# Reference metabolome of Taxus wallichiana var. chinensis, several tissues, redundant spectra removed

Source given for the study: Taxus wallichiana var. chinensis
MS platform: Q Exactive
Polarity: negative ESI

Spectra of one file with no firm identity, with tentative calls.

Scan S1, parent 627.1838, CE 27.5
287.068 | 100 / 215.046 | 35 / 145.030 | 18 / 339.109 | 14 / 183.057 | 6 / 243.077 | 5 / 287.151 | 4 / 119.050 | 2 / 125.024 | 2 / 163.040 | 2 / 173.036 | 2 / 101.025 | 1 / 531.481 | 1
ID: Candidate ion formulas, none certain: C30H31N2O13-, score 0.36.

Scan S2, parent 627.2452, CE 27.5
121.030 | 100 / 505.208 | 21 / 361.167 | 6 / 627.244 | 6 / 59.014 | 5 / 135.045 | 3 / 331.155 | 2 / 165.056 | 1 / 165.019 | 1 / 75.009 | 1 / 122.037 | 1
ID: Candidate ion formulas, none certain: C33H39O12-, score 0.90. The first would be C33H40O12 as [M-H]-. Under C33H39O12-: fragments: 505.208 C26H33O10-, 361.167 C20H25O6-, 121.030 C7H5O2-, 59.014 C2H3O2-.

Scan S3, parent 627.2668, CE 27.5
59.014 | 100 <C2H3O2-> / 525.233 | 14 / 61.988 | 4 / 305.771 | 2 / 68.985 | 2
ID: Tentative composition C30H43O14-.

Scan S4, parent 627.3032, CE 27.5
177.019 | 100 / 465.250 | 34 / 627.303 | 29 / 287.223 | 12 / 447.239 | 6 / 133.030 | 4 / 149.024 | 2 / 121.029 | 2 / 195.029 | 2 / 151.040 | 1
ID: Candidate ion formulas, none certain: C31H47O13-, score 0.76. Under C31H47O13-: fragment formulas: 465.250 C25H37O8-, 447.239 C25H35O7-, 287.223 C16H31O4-, 177.019 C9H5O4-. Losses from the precursor: C6H10O5 to 465.250.

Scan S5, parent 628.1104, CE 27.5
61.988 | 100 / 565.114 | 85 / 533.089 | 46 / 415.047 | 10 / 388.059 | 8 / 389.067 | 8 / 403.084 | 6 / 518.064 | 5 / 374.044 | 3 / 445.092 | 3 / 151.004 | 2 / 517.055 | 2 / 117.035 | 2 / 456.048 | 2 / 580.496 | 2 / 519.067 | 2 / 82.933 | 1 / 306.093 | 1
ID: Candidate ion formulas, none certain: C32H22NO13-, score 0.31.

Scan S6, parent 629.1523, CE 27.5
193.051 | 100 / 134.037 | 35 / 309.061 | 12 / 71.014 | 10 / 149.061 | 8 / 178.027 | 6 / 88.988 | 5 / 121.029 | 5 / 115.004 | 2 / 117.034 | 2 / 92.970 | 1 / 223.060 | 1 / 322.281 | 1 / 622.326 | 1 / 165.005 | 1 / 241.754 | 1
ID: Candidate ion formulas, none certain: C30H29O15-, score 0.77. The first would be C30H30O15 as [M-H]-. Under C30H29O15-: main product ions: 309.061 C14H13O8-, 193.051 C10H9O4-, 149.061 C9H9O2-, 121.029 C7H5O2-, 88.988 C2HO4-, 71.014 C3H3O2-.

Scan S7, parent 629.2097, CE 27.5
315.109 | 100 <C14H19O8-> / 323.135 | 90 <C13H23O9-> / 59.014 | 64 <C2H3O2-> / 89.024 | 47 <C3H5O3-> / 101.024 | 38 <C4H5O3-> / 135.045 | 37 <C8H7O2-> / 71.014 | 29 <C3H3O2-> / 119.035 | 27 <C4H7O4-> / 113.024 | 20 <C5H5O3-> / 200.015 | 19 / 153.056 | 9 <C8H9O3-> / 303.055 | 9 / 85.030 | 5 <C4H5O2-> / 123.045 | 5 <C7H7O2-> / 125.024 | 3 / 151.040 | 2 / 325.094 | 2 / 305.067 | 2
ID: Likely formula C28H38O16 ([M-H]-, ion C28H37O16-).

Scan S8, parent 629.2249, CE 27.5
179.071 | 100 <C10H11O3-> / 149.061 | 63 <C9H9O2-> / 167.071 | 51 <C9H11O3-> / 165.056 | 45 <C9H9O3-> / 135.045 | 45 <C8H7O2-> / 146.037 | 43 <C9H6O2-•> / 121.029 | 40 <C7H5O2-> / 161.061 | 38 <C10H9O2-> / 164.048 | 26 <C9H8O3-•> / 134.037 | 25 <C8H6O2-•> / 166.063 | 19 <C9H10O3-•> / 315.124 | 16 <C18H19O5-> / 345.134 | 13 <C19H21O6-> / 327.126 | 10 / 147.045 | 8 <C9H7O2-> / 163.040 | 7 <C9H7O3-> / 162.032 | 6 / 177.056 | 6 <C10H9O3->
ID: Tentative composition C32H37O13-.

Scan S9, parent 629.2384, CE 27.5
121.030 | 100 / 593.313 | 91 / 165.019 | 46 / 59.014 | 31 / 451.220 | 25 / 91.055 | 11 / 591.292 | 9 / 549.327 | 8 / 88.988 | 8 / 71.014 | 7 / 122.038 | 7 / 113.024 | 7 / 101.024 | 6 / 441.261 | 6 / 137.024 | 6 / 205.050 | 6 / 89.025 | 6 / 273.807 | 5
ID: Fragments with one fitting formula: 165.019 C8H5O4-, 137.024 C7H5O3-, 113.024 C5H5O3-, 101.024 C4H5O3-, 91.055 C7H7-, 71.014 C3H3O2-, 59.014 C2H3O2-.

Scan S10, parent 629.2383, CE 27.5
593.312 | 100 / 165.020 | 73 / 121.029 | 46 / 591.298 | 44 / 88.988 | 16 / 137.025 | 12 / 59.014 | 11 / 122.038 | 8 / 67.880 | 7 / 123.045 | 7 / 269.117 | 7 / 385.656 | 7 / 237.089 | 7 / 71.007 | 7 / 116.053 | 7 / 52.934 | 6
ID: Fragments with one fitting formula: 123.045 C7H7O2-, 121.029 C7H5O2-, 59.014 C2H3O2-.

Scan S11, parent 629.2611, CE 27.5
121.030 | 100 <C7H5O2-> / 103.040 | 9 <C4H7O3-> / 59.014 | 6 <C2H3O2-> / 477.212 | 5 <C25H33O9-> / 361.167 | 2
ID: Tentative composition C33H41O12-.

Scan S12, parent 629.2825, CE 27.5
59.014 | 100 <C2H3O2-> / 629.284 | 31 <precursor> / 89.024 | 17 <C3H5O3-> / 303.161 | 16 <C18H23O4-> / 509.238 | 16 <C26H37O10-> / 233.045 | 13 <C12H9O5-> / 71.014 | 11 <C3H3O2-> / 569.261 | 9 <C28H41O12-> / 329.176 | 9 <C20H25O4-> / 101.025 | 8 <C4H5O3-> / 341.068 | 8 <C18H13O7-> / 113.024 | 7 <C5H5O3-> / 119.035 | 7 <C4H7O4-> / 435.107 | 6 / 585.148 | 5 / 525.233 | 5 <C26H37O11-> / 541.155 | 4 / 285.149 | 4
ID: Tentative composition C30H45O14-.

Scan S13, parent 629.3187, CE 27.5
59.014 | 100 <C2H3O2-> / 197.118 | 70 <C11H17O3-> / 241.108 | 70 <C12H17O5-> / 285.040 | 20 <C15H9O6-> / 203.129 | 18 <C10H19O4-> / 593.150 | 17 / 284.033 | 13 <C15H8O6-•> / 569.263 | 5 / 101.024 | 5 <C4H5O3-> / 89.025 | 5 <C3H5O3-> / 71.014 | 5 <C3H3O2-> / 181.087 | 2 / 255.030 | 2 / 125.024 | 2 / 137.097 | 2 / 57.035 | 2 / 113.024 | 2 / 157.124 | 2
ID: Tentative composition C31H49O13-.

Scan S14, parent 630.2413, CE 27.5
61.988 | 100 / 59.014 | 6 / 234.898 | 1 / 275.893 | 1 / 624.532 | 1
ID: Candidate ion formulas, none certain: C28H40NO15-, score 0.55; C29H44NO10S2-, score 0.21. Fragments with one fitting formula: 59.014 C2H3O2-.

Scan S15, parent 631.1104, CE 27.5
109.030 | 100 <C6H5O2-> / 153.019 | 80 <C7H5O4-> / 299.019 | 72 / 631.109 | 60 <precursor> / 599.084 | 56 <C31H19O13-> / 165.020 | 53 <C8H5O4-> / 465.046 | 52 <C23H13O11-> / 190.999 | 26 / 312.999 | 24 / 272.033 | 23 <C14H8O6-•> / 300.027 | 20 / 331.046 | 20 <C16H11O8-> / 301.035 | 19 <C15H9O7-> / 310.982 | 19 / 327.015 | 19 / 167.035 | 11 <C8H7O4-> / 285.005 | 11 / 328.023 | 10
ID: Tentative composition C32H23O14-.
Chance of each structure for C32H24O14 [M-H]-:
COc1cc(C2Oc3cc(-c4oc5cc(OC(=O)c6cc(O)c(O)c(O)c6)cc(O)c5c(=O)c4O)ccc3OC2CO)ccc1O 0.06
COc1cc(C2Oc3cc(-c4oc5cc(O)cc(O)c5c(=O)c4O)ccc3OC2CO)ccc1OC(=O)c1cc(O)c(O)c(O)c1 0.04
none of these 0.90

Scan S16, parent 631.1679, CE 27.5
305.067 | 100 <C15H13O7-> / 125.024 | 58 <C6H5O3-> / 315.109 | 21 <C14H19O8-> / 167.035 | 19 <C8H7O4-> / 165.020 | 18 <C8H5O4-> / 145.029 | 16 <C9H5O2-> / 219.066 | 15 <C12H11O4-> / 179.035 | 15 <C9H7O4-> / 153.056 | 15 <C8H9O3-> / 137.025 | 14 <C7H5O3-> / 139.040 | 12 <C7H7O3-> / 221.046 | 8 <C11H9O5-> / 325.092 | 8 / 59.014 | 6 <C2H3O2-> / 111.045 | 5 <C6H7O2-> / 164.012 | 5 / 135.045 | 3 / 325.141 | 3
ID: Tentative composition C30H31O15-.

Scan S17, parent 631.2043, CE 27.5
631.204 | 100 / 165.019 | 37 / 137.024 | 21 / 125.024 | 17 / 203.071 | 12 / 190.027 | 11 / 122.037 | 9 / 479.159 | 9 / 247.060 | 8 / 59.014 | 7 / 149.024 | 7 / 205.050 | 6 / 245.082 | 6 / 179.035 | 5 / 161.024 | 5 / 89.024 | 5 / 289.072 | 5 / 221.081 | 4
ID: Candidate ion formulas, none certain: C32H31N4O10-, score 0.11. Fragments with one fitting formula: 149.024 C8H5O3-, 125.024 C6H5O3-, 89.024 C3H5O3-, 59.014 C2H3O2-.

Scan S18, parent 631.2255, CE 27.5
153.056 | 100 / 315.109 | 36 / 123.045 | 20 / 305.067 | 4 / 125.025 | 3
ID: Candidate ion formulas, none certain: C28H39O16-, score 0.71. The first would be C28H40O16 as [M-H]-. Under C28H39O16-: main product ions: 315.109 C14H19O8-, 153.056 C8H9O3-, 123.045 C7H7O2-.

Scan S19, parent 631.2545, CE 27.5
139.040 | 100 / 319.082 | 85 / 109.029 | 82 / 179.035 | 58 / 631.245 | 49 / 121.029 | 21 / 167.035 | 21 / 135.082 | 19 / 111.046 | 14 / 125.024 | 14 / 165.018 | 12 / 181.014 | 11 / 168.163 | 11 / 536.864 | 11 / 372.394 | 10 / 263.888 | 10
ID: Candidate ion formulas, none certain: C28H43N2O12S-, score 0.29. Fragments with one fitting formula: 139.040 C7H7O3-, 135.082 C9H11O-, 125.024 C6H5O3-, 121.029 C7H5O2-, 111.046 C6H7O2-, 109.029 C6H5O2-.

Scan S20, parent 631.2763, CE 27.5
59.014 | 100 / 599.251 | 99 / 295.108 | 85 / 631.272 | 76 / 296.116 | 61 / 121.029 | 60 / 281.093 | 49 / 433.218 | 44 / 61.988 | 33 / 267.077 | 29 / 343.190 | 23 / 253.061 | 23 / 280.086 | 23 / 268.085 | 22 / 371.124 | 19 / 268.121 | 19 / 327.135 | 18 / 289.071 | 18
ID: Losses from the precursor: CH4O to 599.251. Fragments with one fitting formula: 59.014 C2H3O2-.

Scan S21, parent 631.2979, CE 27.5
193.051 | 100 <C10H9O4-> / 59.014 | 87 <C2H3O2-> / 71.014 | 64 <C3H3O2-> / 511.255 | 62 <C26H39O10-> / 89.024 | 60 <C3H5O3-> / 571.277 | 50 <C28H43O12-> / 300.028 | 40 <C15H8O7-•> / 101.024 | 40 <C4H5O3-> / 113.024 | 33 <C5H5O3-> / 134.038 | 31 <C8H6O2-•> / 595.130 | 31 / 119.035 | 18 <C4H7O4-> / 301.035 | 16 <C15H9O7-> / 331.192 | 13 <C20H27O4-> / 529.267 | 12 <C26H41O11-> / 85.030 | 11 <C4H5O2-> / 149.061 | 11 <C9H9O2-> / 123.081 | 11 <C8H11O->
ID: Tentative composition C30H47O14-.

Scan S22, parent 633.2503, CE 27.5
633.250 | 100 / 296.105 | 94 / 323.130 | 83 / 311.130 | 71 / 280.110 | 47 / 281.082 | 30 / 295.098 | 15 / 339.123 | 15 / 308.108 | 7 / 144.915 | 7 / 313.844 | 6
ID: No annotation.

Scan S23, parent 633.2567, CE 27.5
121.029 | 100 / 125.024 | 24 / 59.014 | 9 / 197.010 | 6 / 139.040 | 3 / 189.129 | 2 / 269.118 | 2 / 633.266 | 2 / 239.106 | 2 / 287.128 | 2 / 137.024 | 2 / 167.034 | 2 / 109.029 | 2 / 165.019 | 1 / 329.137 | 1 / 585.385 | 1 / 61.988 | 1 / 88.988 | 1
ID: Candidate ion formulas, none certain: C33H37N4O9-, score 0.12. Fragments with one fitting formula: 125.024 C6H5O3-, 59.014 C2H3O2-.

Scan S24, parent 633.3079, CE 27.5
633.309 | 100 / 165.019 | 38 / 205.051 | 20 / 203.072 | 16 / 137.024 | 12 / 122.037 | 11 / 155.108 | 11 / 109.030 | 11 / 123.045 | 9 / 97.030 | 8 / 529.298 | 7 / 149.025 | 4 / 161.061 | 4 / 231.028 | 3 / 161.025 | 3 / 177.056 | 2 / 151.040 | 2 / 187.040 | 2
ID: Candidate ion formulas, none certain: C37H45O9-, score 0.79; C38H41N4O5-, score 0.14. The first would be C37H46O9 as [M-H]-. Under C37H45O9-: fragment formulas: 529.298 C34H41O5-, 205.051 C11H9O4-, 203.072 C12H11O3-, 187.040 C11H7O3-, 177.056 C10H9O3-, 165.019 C8H5O4-, 161.061 C10H9O2-, 161.025 C9H5O3-, 155.108 C9H15O2-, 151.040 C8H7O3-, 149.025 C8H5O3-, 137.024 C7H5O3-, 123.045 C7H7O2-, 109.030 C6H5O2-, 97.030 C5H5O2-.

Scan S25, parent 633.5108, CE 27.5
253.217 | 100 <C16H29O2-> / 78.959 | 2 / 102.939 | 1
ID: Tentative composition C39H69O6-.
